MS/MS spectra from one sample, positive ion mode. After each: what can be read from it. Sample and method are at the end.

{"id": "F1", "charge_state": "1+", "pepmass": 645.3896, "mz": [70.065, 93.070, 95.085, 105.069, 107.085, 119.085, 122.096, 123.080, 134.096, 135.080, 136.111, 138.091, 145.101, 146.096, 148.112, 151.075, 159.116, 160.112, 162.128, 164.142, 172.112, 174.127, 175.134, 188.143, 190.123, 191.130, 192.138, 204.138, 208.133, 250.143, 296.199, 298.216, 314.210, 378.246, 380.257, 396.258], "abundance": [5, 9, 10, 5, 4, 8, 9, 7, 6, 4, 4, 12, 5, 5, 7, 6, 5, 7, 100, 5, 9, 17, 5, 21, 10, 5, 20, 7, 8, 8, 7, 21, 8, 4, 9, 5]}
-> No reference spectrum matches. No formula scored well. By mass alone: 174.127 C12H16N+, 172.112 C12H14N+, 162.128 C11H16N+, 160.112 C11H14N+, 148.112 C10H14N+, 138.091 C8H12NO+, 123.080 C8H11O+, 122.096 C8H12N+, 119.085 C9H11+, 95.085 C7H11+, 93.070 C7H9+, 70.065 C4H8N+. Retention time: 12.7 min.

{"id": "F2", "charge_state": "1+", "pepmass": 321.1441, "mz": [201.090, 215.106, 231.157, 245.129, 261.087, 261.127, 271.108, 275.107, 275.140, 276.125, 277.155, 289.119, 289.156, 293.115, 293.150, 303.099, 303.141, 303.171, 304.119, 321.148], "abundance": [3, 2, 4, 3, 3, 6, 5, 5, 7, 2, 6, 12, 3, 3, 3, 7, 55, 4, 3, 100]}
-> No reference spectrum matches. No formula scored well. Precursor loses CH4O to 289.119, CO2 to 277.155. Retention time: 3.1 min.

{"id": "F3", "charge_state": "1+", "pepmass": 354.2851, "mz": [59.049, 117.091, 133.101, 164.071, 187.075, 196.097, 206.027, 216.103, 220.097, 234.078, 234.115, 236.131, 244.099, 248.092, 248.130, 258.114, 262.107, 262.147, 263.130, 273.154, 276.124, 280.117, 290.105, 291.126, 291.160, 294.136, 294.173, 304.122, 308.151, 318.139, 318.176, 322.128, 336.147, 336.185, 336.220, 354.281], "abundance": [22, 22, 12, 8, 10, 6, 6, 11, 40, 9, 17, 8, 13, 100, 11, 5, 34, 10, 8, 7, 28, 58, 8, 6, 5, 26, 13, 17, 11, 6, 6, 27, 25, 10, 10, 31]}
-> Likely formula C17H36O6 ([M+NH4]+, ion C17H40NO6+). Much of the strong signal is not assigned to this ion. Retention time: 8.2 min.

{"id": "F4", "charge_state": "1+", "pepmass": 236.1279, "mz": [71.085, 88.112, 140.061, 148.039, 148.075, 148.112, 149.023, 162.091, 168.056, 176.105, 180.102, 190.121, 191.130, 192.057, 200.062, 204.065, 204.102, 208.096, 212.059, 216.058, 218.081, 218.117, 220.052, 221.095, 221.128, 224.062, 236.128], "abundance": [3, 8, 3, 26, 3, 3, 59, 3, 4, 10, 3, 9, 6, 17, 7, 4, 6, 4, 3, 16, 8, 58, 10, 5, 4, 19, 100], "ion": ["C5H11+ (loss of C8H7NO3)", "C5H14N+ (loss of C8H4O3)", "", "C8H6NO2+ (loss of C5H12O)", "C9H10NO+ (loss of C4H8O2)", "C10H14N+ (loss of C3H4O3)", "C8H5O3+ (loss of C5H13N)", "C10H12NO+ (loss of C3H6O2)", "", "", "C10H14NO2+ (loss of C3H4O)", "", "C12H17NO+•", "", "", "", "C12H14NO2+ (loss of CH4O)", "C11H14NO3+ (loss of C2H4)", "", "", "", "C13H16NO2+ (loss of H2O)", "", "", "", "", "C13H18NO3+ (precursor)"]}
-> Likely formula C13H17NO3 ([M+H]+, ion C13H18NO3+). Class: Benzene and substituted derivatives. Retention time: 9.2 min.
Chance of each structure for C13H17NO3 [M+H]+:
  2-(2-methylbutylcarbamoyl)benzoic acid, CCC(C)CNC(=O)c1ccccc1C(=O)O (18%)
  2-(3-methylbutylcarbamoyl)benzoic acid, CC(C)CCNC(=O)c1ccccc1C(=O)O (5%)
  other (77%)

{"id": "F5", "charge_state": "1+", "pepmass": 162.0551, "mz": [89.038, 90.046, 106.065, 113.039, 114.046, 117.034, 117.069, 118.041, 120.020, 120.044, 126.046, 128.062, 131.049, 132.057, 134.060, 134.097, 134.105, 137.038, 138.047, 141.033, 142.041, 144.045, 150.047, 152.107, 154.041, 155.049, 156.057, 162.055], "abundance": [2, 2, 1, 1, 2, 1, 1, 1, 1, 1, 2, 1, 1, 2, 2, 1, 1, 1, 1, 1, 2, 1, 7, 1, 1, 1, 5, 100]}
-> The ion is C9H8NO2+. Retention time: 5.8 min.

{"id": "F6", "charge_state": "1+", "pepmass": 379.2587, "mz": [98.096, 227.107, 273.114, 301.112, 319.125, 334.248, 346.212, 347.160, 360.232, 361.181, 361.249, 379.260], "abundance": [1, 1, 1, 1, 1, 2, 1, 1, 1, 2, 29, 100], "ion": ["C6H12N+", "", "", "", "", "", "", "", "", "", "C21H33N2O3+ (loss of H2O)", "C21H35N2O4+ (precursor)"]}
-> The ion is C21H35N2O4+. A better scan would help confirm this. Retention time: 8.5 min.

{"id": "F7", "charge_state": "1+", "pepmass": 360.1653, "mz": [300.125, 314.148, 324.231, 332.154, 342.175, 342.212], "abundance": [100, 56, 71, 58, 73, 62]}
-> The ion is C16H26NO8+. This ion alone may not settle the call. Retention time: 8.0 min.

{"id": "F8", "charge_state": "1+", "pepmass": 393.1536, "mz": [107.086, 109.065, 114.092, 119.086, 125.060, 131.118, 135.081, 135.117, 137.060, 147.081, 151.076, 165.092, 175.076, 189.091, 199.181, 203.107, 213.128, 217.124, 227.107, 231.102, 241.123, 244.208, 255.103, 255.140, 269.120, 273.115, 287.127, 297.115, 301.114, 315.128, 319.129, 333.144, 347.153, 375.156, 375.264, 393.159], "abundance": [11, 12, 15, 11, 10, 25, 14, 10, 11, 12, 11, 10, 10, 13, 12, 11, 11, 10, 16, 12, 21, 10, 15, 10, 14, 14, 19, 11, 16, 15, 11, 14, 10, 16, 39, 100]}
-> Ion formula probably C20H25O8+. A better scan would help confirm this. Retention time: 8.8 min.

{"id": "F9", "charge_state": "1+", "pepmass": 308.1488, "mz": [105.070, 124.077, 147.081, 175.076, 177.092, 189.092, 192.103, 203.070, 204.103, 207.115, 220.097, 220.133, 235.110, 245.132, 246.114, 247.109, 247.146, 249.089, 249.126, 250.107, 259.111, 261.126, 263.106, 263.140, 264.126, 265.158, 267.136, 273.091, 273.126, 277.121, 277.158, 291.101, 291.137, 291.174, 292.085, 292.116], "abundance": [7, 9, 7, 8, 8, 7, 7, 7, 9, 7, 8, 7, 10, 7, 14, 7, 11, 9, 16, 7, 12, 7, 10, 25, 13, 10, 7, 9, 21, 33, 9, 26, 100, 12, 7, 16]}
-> Probably not a sample metabolite as such: calcium adduct ion, CaC11H25N4O2Na+. Retention time: 3.2 min.

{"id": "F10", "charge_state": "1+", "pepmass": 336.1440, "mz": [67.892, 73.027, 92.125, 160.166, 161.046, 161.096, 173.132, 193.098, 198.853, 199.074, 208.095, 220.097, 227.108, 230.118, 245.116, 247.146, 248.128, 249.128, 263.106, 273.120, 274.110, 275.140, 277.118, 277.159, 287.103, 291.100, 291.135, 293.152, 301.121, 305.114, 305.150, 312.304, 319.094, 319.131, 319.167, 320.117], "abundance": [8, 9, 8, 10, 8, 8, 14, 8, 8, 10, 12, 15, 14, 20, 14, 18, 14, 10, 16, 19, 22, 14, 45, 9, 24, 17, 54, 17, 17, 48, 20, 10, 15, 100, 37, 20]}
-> Likely metal adduct ion. Retention time: 3.0 min.

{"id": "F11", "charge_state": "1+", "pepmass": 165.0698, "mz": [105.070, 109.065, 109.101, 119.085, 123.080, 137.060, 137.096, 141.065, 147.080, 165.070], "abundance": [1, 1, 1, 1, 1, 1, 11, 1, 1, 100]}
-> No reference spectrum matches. No formula scored well. Retention time: 9.4 min.

{"id": "F12", "charge_state": "1+", "pepmass": 339.1913, "mz": [105.070, 145.101, 187.113, 204.138, 251.139, 261.123, 265.119, 265.155, 279.136, 289.119, 293.149, 304.120, 307.130, 307.170, 309.146, 321.110, 321.146, 321.185, 324.168, 339.192], "abundance": [3, 2, 3, 5, 29, 2, 2, 10, 3, 3, 5, 2, 11, 2, 8, 3, 9, 3, 54, 100], "ion": ["C8H9+", "C11H13+ (loss of C6H14N2O5)", "", "C13H18NO+ (loss of C4H9NO4)", "C13H19N2O3+ (loss of C4H8O2)", "C14H17N2O3+ (loss of C3H10O2)", "", "C14H21N2O3+ (loss of C3H6O2)", "", "", "C15H21N2O4+ (loss of C2H6O)", "", "", "", "", "", "", "", "C16H24N2O5+•", "C17H27N2O5+ (precursor)"]}
-> Ion formula probably C17H27N2O5+. A better scan would help confirm this. Retention time: 4.2 min.

{"id": "F13", "charge_state": "1+", "pepmass": 507.2217, "mz": [69.070, 143.034, 149.023, 149.059, 189.055, 193.050, 199.077, 207.064, 217.086, 235.096, 255.085, 377.124], "abundance": [25, 12, 85, 6, 6, 100, 5, 5, 62, 8, 5, 13], "ion": ["C5H9+", "C6H7O4+", "C8H5O3+", "C9H9O2+", "C11H9O3+", "C10H9O4+", "", "C11H11O4+", "C13H13O3+", "C13H15O4+", "", ""]}
-> Likely formula C26H34O10 ([M+H]+, ion C26H35O10+). Retention time: 15.9 min.

{"id": "F14", "charge_state": "1+", "pepmass": 548.2980, "mz": [109.101, 180.138, 198.149, 208.170, 226.180, 243.159, 278.116, 282.207, 288.136, 306.147, 324.157, 334.142, 352.152, 362.173, 380.184, 450.322], "abundance": [4, 27, 5, 100, 19, 14, 5, 7, 6, 15, 8, 5, 8, 13, 17, 4], "ion": ["C8H13+", "C11H18NO+", "C11H20NO2+", "C13H22NO+", "C13H24NO2+", "C13H23O4+", "C13H21KNO3+", "C16H28NO3+", "C15H23KNO2+", "C15H25KNO3+", "C15H27KNO4+", "C16H25KNO4+", "C16H27KNO5+ (loss of C12H20O2)", "C18H29KNO4+ (loss of C10H18O3)", "C18H31KNO5+ (loss of C10H16O2)", "C26H44NO5+ (loss of C2H3KO2)"]}
-> [M+K]+ of C28H47NO7; a weak lead is LDGCC 18:4, CCC=CCC=CCC=CCC=CCCCCC(=O)OCC(O)COC(OCC[N+](C)(C)C)C(=O)[O-] or something close to it. This ion alone may not settle the call. Retention time: 15.8 min.

{"id": "F15", "charge_state": "1+", "pepmass": 499.3170, "mz": [93.070, 105.070, 109.064, 134.097, 135.116, 152.107, 163.111, 178.122, 190.122, 208.132, 236.165, 303.207, 356.226, 437.323, 455.329, 463.301, 481.308, 499.318], "abundance": [4, 5, 5, 15, 7, 53, 9, 8, 5, 6, 16, 7, 6, 7, 14, 6, 38, 100], "ion": ["C7H9+", "C8H9+", "C7H9O+", "C9H12N+", "C10H15+", "C9H14NO+", "C11H15O+", "C11H16NO+", "C12H16NO+", "C12H18NO2+", "C14H22NO2+", "C18H27N2O2+ (loss of C11H16O3)", "", "", "", "", "", "C29H43N2O5+ (precursor)"]}
-> Ion formula probably C29H43N2O5+. Retention time: 10.4 min.

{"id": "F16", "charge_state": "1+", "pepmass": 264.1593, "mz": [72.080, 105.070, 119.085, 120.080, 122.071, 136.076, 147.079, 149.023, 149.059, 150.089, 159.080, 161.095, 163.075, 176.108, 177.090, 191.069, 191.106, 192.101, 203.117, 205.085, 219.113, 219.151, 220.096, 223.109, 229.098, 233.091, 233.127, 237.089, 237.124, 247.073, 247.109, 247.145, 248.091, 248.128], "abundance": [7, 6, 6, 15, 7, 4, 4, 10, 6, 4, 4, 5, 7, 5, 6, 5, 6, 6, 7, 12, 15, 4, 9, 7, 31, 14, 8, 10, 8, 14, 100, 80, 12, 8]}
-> Probably not a sample metabolite as such: calcium adduct ion, CaC9H26N3O3+. Retention time: 2.8 min.

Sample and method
Source given for the study: environmental samples
Acquired on: Q Exactive
Preparation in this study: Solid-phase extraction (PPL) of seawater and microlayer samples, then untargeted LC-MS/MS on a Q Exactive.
Material: total organic matter
Extract: solid-phase extraction (PPL)
Setting: seaspray mesocosm
Study: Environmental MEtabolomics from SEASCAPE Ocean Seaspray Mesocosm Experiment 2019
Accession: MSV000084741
